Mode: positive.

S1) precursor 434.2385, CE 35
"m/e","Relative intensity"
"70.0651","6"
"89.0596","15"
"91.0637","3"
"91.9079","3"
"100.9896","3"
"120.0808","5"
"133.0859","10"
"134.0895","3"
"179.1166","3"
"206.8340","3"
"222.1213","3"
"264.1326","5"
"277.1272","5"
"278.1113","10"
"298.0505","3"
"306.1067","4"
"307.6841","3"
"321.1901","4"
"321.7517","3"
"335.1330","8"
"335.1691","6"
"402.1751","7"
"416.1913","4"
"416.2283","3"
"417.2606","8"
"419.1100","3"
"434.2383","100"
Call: Fragments with one fitting formula: 133.0859 C6H13O3+, 120.0808 C8H10N+, 89.0596 C4H9O2+, 70.0651 C4H8N+. Possible markers: 133.0859 (polyethylene glycol unit), 120.0808 (phenylalanine immonium), 89.0596 (polyethylene glycol unit). No confident formula. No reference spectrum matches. The spectrum may be mixed. It comes off at 101 s.

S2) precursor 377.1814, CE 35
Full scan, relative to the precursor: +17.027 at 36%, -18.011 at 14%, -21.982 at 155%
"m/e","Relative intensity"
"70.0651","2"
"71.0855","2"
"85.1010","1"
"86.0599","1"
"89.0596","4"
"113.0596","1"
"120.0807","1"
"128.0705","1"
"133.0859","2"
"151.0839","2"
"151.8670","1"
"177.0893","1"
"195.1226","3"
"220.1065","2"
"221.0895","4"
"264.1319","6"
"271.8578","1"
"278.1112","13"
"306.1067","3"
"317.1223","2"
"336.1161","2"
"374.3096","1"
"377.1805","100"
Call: Best ion formula, uncertain: C16H26N4NaO5+. Confidence 0.75. It comes off at 101 s.
Assigned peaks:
  70.0651 = C4H8N+
  71.0855 = C5H11+
  85.1010 = C6H13+
  86.0599 = C4H8NO+
  89.0596 = C4H9O2+
  113.0596 = C6H9O2+
  120.0807 = C8H10N+
  128.0705 = C6H10NO2+
  133.0859 = C6H13O3+
  151.0839 = C6H12N2NaO+
  195.1226 = C8H19O5+
  221.0895 = C9H14N2NaO3+
  264.1319 = C11H19N3NaO3+
  278.1112 = C11H17N3NaO4+
  306.1067 = C12H17N3NaO5+
  317.1223 = C13H18N4NaO4+
  377.1805 = precursor

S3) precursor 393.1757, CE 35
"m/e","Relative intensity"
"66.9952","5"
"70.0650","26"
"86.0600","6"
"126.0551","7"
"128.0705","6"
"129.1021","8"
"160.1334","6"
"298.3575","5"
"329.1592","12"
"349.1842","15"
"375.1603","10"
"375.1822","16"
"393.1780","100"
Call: Best ion formula, uncertain: C18H25N4O6+. A better scan would help confirm this. Confidence 0.78. The spectrum may be mixed. It comes off at 101 s.
Assigned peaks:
  70.0650 = C4H8N+
  86.0600 = C4H8NO+
  126.0551 = C6H8NO2+
  128.0705 = C6H10NO2+
  129.1021 = C6H13N2O+
  160.1334 = C8H18NO2+
  329.1592 = C14H23N3O6+•
  393.1780 = precursor

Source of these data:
Source: Homo sapiens
Instrument: Obitrap ID-X Tribrid
Clinical group: deceased body donor
Method: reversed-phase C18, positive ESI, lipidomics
Material: tibial bone
Decomposition stage: Fresh
Time: 2-10 days (fresh, pre-placement)
Data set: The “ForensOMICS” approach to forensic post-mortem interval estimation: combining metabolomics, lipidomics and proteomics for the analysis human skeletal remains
